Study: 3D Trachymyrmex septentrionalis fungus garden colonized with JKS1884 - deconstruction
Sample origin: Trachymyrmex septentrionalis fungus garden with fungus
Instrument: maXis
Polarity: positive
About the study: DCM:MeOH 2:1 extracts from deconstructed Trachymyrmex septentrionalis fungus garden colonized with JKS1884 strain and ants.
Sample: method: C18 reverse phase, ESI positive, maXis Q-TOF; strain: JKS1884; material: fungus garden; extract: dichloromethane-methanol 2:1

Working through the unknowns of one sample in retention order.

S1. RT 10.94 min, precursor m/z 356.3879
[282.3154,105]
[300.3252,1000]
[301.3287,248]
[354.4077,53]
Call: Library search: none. Formula candidates: C23H50NO+ (53% of fragment height). The first would be C23H49NO as [M+H]+. Under C23H50NO+: fragment formulas: 300.3252 C19H42NO+, 282.3154 C19H40N+. Mass differences fit C4H8 to 300.3252.

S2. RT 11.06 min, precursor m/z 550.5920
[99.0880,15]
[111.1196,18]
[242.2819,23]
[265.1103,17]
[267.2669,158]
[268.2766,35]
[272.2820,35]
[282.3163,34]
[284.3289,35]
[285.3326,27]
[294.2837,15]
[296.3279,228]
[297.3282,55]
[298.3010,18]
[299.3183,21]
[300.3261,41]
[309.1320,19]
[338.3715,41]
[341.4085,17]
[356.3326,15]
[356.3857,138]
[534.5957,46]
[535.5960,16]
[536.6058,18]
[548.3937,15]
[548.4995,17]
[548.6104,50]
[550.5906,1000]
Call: Tentative composition C37H76NO+. A better scan would help confirm this.

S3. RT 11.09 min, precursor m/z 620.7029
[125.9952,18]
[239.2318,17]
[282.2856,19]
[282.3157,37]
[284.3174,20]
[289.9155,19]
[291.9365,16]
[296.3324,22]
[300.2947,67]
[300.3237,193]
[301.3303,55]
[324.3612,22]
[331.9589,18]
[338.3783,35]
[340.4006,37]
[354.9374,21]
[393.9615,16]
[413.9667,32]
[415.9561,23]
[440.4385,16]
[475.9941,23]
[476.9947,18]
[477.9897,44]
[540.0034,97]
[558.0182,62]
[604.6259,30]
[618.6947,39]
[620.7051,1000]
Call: Likely inorganic or metal-containing ion. A better scan would help confirm this.

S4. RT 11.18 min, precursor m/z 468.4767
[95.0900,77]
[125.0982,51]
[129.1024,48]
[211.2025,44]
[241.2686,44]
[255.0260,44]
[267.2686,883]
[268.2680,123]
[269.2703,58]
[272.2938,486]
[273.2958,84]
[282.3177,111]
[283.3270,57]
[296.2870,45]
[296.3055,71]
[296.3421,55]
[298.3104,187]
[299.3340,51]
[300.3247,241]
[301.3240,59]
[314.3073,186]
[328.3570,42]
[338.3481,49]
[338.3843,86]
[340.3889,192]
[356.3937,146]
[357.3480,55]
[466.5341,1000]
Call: Tentative composition C30H62NO2+.

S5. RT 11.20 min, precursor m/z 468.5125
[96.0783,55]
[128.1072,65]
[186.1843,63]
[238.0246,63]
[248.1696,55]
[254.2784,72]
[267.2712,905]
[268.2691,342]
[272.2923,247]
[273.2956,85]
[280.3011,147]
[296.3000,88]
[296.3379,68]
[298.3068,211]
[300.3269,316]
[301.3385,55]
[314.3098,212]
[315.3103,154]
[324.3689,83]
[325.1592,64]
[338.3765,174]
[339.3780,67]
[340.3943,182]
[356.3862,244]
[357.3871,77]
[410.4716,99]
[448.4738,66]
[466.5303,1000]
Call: Tentative composition C31H66NO+. A better scan would help confirm this. Much of the strong signal is not assigned to this ion.

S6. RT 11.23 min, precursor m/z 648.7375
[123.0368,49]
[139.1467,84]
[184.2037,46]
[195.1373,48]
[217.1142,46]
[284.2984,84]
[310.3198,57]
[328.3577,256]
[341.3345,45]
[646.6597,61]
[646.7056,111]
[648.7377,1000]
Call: Tentative composition C45H94N+. A better scan would help confirm this.

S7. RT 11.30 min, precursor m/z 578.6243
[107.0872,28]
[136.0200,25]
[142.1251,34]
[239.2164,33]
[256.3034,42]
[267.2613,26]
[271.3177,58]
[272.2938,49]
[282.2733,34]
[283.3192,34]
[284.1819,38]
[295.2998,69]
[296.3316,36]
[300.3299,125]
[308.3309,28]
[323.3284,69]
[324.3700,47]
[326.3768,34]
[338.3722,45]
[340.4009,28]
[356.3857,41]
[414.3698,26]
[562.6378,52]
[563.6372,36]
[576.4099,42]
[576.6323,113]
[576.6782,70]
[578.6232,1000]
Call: Tentative composition C39H80NO+. A better scan would help confirm this.

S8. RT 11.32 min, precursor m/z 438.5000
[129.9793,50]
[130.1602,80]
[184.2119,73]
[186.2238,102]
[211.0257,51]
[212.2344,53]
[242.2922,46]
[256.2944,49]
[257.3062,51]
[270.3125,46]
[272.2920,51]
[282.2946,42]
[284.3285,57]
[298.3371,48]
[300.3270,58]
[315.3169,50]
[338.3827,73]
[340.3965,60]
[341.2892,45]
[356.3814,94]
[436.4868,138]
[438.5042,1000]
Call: Tentative composition C30H64N+. A better scan would help confirm this.

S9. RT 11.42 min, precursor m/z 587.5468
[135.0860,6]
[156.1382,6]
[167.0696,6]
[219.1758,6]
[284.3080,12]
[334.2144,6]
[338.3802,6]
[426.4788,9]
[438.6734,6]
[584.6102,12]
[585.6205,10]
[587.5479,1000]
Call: Ion formula C36H72N2NaO2+; adduct and structure open. Another ion of the same compound would help confirm this.

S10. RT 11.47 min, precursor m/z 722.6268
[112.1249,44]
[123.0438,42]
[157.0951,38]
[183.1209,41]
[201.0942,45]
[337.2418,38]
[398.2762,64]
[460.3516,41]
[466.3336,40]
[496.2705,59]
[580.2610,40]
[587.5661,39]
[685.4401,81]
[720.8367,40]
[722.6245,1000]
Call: Ion formula C42H85NNaO6+; adduct and structure open. Another ion of the same compound would help confirm this.

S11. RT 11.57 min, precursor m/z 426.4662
[142.1584,37]
[156.1780,34]
[184.2054,39]
[226.2529,49] [C15H32N+]
[240.2688,35]
[282.3167,68] [C19H40N+]
[296.3320,35]
[300.3271,481] [C19H42NO+]
[301.3289,171]
[302.3306,37]
[338.3786,1000] [C23H48N+ (C5H12O lost)]
[339.3807,261]
[340.3926,115] [C23H50N+ (C5H10O lost)]
[356.3872,539]
[357.3903,162]
[424.4867,347]
[426.4687,236] [C28H60NO+ precursor]
Call: Tentative composition C28H60NO+. A better scan would help confirm this.

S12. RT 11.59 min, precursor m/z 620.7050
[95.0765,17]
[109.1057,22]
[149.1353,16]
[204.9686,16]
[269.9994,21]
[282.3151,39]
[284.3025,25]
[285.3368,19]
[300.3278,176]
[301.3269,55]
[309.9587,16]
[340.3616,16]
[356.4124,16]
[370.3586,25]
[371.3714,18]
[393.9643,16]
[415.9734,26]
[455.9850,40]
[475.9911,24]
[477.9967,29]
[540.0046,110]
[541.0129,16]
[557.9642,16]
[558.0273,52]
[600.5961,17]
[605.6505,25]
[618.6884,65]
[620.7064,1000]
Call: Likely inorganic or metal-containing ion. A better scan would help confirm this.

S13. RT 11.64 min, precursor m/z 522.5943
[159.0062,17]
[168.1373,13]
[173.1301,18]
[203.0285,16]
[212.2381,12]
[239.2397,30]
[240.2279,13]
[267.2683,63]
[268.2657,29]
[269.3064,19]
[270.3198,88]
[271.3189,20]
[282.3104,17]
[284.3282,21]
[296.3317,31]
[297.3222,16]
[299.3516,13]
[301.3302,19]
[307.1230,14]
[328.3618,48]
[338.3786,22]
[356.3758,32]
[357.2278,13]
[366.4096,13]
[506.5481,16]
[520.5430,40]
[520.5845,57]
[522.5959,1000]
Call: Tentative composition C36H76N+. A better scan would help confirm this.

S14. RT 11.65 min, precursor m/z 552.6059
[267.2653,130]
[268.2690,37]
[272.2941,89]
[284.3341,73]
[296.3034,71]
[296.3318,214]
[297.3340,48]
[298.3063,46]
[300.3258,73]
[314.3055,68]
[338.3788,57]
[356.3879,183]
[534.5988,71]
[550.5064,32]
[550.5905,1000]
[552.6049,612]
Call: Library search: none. Formula candidates: C37H78NO+ (54% of fragment height). The first would be C37H77NO as [M+H]+. Under C37H78NO+: fragment formulas: 534.5988 C37H76N+, 356.3879 C23H50NO+, 338.3788 C23H48N+, 300.3258 C19H42NO+, 296.3318 C20H42N+, 272.2941 C17H38NO+.

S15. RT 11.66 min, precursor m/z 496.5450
[282.3179,118]
[284.3302,35]
[300.3259,1000] [C19H42NO+]
[301.3319,177]
[356.3901,33]
[494.5634,527]
Call: Ion formula C33H70NO+; adduct and structure open. A better scan would help confirm this.

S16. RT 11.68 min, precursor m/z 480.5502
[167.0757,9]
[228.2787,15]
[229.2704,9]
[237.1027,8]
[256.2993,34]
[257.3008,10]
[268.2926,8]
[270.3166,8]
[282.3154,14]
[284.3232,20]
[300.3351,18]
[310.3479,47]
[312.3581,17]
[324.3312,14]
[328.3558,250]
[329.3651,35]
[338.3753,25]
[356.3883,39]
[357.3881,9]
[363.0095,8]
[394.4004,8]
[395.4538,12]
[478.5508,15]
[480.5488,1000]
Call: Tentative composition C33H70N+. A better scan would help confirm this.

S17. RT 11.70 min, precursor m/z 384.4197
[156.1746,40]
[170.1698,40]
[171.2059,48]
[184.2086,57]
[198.2218,33]
[212.2354,68]
[228.2393,37]
[240.2686,52] [C16H34N+]
[254.2847,750] [C17H36N+]
[255.2870,113]
[256.3003,481] [C17H38N+]
[257.3002,75]
[272.2943,1000] [C17H38NO+]
[273.2968,97]
[274.3002,46]
[282.3179,96]
[283.3235,46]
[284.3336,86]
[300.3287,85]
[349.2047,49]
[382.4388,160]
[384.4158,236]
Call: Tentative composition C25H54NO+.

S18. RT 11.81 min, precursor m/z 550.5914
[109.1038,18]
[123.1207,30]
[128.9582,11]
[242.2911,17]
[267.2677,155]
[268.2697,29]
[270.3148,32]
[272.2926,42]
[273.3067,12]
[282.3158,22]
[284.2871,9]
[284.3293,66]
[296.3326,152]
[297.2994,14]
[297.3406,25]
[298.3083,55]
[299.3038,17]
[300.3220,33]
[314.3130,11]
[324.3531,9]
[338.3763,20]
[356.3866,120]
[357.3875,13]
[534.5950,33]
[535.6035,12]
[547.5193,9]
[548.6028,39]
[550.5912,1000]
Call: Tentative composition C37H76NO+. A better scan would help confirm this.

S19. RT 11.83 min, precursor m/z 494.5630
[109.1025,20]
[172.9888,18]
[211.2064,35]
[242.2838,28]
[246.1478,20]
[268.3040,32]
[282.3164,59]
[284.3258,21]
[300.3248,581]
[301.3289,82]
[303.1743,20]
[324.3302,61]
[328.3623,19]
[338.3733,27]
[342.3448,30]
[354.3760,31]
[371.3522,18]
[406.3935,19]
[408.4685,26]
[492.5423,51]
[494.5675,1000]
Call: Tentative composition C34H72N+. A better scan would help confirm this.
